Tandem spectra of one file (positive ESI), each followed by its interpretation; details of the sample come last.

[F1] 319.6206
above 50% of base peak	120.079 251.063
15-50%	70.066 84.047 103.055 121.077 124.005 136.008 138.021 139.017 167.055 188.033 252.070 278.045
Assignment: Fragments with one fitting formula: 103.055 C8H7+. No confident formula. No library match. Eluted at 12.0 min.

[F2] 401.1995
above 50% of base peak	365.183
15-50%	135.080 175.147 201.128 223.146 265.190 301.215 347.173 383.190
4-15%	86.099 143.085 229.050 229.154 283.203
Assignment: Mass differences fit H2O to 383.190. Fragments with one fitting formula: 143.085 C11H11+. No confident formula. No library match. Eluted at 11.9 min.

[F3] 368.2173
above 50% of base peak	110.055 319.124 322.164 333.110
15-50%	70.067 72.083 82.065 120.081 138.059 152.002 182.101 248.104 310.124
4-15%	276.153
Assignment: Fragments with one fitting formula: 120.081 C8H10N+, 82.065 C5H8N+. No confident formula. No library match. Eluted at 12.0 min.

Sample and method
Source given for the study: vinegar
Mass spectrometer: Agilent 5977B,  TripleTOF5600
Material: commercial vinegar
Study: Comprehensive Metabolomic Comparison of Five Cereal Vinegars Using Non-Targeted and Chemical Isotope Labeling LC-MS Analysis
Keywords: GC-MS, LC-MS
